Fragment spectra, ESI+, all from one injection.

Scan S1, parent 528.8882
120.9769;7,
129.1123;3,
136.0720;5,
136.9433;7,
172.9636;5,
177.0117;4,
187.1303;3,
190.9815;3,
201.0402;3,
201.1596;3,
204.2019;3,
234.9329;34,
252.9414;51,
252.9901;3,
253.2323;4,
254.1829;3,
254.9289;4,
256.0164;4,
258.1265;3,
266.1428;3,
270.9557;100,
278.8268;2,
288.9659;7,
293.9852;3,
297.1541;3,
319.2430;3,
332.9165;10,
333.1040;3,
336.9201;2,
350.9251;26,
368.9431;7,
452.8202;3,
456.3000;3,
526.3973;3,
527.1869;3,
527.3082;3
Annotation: Likely inorganic or metal-containing ion. Retention time: 289 s.

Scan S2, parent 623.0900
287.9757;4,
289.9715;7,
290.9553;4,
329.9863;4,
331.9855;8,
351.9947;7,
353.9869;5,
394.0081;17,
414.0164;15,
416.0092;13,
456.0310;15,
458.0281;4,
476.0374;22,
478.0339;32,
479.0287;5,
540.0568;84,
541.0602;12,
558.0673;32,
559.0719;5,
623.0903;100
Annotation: Ranked ion formulas (unconfirmed): C18H29N2O18P2+ (100% of fragment height). Retention time: 532 s.

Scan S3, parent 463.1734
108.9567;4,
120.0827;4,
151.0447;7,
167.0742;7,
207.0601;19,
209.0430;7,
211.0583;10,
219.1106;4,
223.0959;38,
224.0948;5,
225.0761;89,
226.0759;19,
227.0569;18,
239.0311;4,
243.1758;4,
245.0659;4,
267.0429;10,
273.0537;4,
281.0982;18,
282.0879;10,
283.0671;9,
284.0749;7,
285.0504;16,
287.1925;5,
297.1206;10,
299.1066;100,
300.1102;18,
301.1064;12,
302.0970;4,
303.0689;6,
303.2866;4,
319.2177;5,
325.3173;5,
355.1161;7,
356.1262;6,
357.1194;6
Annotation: Ranked ion formulas (unconfirmed): C22H27N2O9+ (97% of fragment height). Retention time: 698 s.

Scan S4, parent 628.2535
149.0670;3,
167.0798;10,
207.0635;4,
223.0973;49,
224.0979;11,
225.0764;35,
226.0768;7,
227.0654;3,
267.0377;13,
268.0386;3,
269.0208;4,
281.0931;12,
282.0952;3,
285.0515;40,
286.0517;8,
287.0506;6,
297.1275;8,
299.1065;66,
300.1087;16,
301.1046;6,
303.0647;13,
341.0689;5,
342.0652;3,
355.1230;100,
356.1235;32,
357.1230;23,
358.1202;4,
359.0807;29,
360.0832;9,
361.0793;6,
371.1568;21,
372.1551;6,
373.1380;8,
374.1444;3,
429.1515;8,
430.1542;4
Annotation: Likely siloxane background ion. A better scan would help confirm this. Retention time: 745 s.

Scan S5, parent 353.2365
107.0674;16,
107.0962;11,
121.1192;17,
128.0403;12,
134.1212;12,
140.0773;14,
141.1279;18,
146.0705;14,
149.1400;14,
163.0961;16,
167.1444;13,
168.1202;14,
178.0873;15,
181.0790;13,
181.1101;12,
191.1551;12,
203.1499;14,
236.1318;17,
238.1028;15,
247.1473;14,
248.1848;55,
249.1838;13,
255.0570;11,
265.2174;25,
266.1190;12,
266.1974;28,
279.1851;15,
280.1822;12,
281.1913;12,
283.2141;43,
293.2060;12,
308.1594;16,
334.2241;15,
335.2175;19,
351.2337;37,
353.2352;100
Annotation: Small ions: 149.1400 C5H17N4O+. Retention time: 597 s.

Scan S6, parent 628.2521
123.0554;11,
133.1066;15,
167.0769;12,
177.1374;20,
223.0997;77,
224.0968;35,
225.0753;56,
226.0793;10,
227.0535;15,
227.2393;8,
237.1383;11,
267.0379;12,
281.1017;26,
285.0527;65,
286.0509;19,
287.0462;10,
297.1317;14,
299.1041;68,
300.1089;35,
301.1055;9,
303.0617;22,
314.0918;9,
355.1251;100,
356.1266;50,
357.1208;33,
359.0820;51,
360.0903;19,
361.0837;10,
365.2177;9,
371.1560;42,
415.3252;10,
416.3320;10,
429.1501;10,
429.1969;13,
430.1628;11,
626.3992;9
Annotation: Likely siloxane background ion. A better scan would help confirm this. Retention time: 737 s.

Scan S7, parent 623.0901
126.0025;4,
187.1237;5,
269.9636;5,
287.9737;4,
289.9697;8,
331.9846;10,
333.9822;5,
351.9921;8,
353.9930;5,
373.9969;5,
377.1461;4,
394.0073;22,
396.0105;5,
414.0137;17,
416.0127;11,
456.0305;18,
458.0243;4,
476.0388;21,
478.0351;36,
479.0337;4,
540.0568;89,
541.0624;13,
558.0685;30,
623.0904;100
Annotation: Ranked ion formulas (unconfirmed): C18H29N2O18P2+ (100% of fragment height). Retention time: 514 s.

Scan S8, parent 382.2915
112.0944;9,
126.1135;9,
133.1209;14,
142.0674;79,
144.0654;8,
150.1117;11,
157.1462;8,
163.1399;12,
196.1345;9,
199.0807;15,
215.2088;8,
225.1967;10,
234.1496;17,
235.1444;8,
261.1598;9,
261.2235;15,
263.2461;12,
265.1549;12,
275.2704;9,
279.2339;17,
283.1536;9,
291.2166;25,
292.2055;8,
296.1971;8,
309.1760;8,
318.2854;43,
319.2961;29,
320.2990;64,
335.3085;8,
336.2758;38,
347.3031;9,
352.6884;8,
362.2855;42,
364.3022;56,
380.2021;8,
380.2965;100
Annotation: Precursor loses HF to 362.2855. Small ions: 150.1117 C6H16NO3+, 133.1209 C7H17O2+. Retention time: 678 s.

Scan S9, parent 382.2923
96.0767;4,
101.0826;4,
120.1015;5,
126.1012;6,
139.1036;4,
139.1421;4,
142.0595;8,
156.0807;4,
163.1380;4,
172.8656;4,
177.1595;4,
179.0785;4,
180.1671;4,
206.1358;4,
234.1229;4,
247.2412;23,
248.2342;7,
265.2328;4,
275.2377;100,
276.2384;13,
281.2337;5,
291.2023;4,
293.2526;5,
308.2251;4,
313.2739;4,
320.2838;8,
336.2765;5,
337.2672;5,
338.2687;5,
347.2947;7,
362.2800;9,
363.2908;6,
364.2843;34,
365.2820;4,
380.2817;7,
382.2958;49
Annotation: Precursor loses H2O to 364.2843. Small ions: 142.0595 C5H8N3O2+. Retention time: 664 s.

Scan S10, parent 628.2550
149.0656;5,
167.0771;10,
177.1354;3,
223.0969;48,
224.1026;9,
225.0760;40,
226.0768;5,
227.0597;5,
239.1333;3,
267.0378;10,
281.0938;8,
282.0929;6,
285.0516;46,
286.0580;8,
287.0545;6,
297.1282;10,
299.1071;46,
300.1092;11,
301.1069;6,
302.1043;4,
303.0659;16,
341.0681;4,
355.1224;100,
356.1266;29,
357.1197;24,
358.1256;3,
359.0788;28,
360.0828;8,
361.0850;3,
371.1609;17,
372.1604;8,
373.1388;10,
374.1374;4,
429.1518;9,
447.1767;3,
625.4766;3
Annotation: Likely siloxane background ion. A better scan would help confirm this. Retention time: 744 s.

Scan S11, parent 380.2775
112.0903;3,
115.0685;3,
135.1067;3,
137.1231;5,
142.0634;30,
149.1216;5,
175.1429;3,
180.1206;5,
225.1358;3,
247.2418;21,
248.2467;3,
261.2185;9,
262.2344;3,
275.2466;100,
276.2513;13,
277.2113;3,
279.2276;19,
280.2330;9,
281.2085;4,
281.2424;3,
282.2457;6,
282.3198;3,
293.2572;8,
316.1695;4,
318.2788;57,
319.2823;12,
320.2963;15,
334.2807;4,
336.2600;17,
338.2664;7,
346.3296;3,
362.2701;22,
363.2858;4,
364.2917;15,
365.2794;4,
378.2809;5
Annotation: Ranked ion formulas (unconfirmed): C22H38NO4+ (64% of fragment height). The first would be C22H37NO4 as [M+H]+. Under C22H38NO4+: peaks explained: 362.2701 C22H36NO3+, 338.2664 C20H36NO3+, 318.2788 C21H36NO+, 282.2457 C17H32NO2+, 261.2185 C18H29O+, 247.2418 C18H31+, 142.0634 C10H8N+. Retention time: 670 s.

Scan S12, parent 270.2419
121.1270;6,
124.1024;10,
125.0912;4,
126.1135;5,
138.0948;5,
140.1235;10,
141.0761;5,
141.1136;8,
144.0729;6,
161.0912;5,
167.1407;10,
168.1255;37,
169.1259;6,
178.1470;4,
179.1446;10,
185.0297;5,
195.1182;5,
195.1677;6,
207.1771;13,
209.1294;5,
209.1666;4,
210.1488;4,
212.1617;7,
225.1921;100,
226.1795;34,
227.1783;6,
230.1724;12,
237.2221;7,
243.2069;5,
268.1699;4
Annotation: Ion formula probably C16H32NO2+. A better scan would help confirm this. Some main peaks are unassigned, so the spectrum may be mixed. Retention time: 750 s.

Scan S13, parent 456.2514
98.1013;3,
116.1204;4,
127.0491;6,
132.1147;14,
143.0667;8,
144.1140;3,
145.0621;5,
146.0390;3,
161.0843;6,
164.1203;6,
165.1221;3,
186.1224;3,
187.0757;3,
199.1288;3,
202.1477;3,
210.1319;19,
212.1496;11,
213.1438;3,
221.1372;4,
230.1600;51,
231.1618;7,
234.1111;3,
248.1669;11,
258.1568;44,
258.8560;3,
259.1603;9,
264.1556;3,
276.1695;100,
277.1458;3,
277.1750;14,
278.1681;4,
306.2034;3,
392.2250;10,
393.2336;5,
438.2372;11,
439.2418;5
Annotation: Precursor loses H2O to 438.2372. Small ions: 132.1147 C5H14N3O+. Ranked ion formulas (unconfirmed): C25H34N3O5+ (92% of fragment height). Retention time: 344 s.

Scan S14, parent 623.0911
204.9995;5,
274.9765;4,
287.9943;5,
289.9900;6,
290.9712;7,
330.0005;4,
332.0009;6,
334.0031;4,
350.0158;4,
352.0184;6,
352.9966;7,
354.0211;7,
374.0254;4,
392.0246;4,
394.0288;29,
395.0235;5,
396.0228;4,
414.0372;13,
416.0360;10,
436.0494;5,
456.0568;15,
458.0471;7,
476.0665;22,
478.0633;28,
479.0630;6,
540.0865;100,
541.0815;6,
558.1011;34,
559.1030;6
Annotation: Ranked ion formulas (unconfirmed): C26H23O18+ (96% of fragment height). Retention time: 757 s.

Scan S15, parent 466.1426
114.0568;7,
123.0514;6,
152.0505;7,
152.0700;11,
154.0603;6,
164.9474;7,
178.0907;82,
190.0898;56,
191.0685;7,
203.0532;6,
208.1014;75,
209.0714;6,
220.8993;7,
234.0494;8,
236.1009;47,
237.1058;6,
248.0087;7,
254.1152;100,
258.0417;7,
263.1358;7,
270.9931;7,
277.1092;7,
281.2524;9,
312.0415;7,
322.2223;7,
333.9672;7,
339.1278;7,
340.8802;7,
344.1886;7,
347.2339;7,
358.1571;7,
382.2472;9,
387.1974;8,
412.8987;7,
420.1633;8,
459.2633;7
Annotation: Small ions: 114.0568 C5H8NO2+. Ranked ion formulas (unconfirmed): C24H24N3O5S+ (77% of fragment height). Retention time: 927 s.

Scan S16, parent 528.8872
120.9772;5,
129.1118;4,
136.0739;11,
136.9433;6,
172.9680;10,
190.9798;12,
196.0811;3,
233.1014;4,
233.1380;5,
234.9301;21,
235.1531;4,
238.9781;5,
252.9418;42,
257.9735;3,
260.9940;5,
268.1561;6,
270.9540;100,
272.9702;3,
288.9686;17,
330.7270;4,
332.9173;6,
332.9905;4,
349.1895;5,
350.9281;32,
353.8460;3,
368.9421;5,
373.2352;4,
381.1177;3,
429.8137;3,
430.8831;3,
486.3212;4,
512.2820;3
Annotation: Likely inorganic or metal-containing ion. Retention time: 297 s.

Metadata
Species named by the depositors: Colostethus panamansis
MS platform: maXis
Sample metadata: setting: dorsal skin; extract: ethyl acetate; medium: R2A broth
Project: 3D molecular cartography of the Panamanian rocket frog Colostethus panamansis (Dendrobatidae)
Tags: Colostethus panamansis, 3D molecular cartography, skin-associated bacteria
Repository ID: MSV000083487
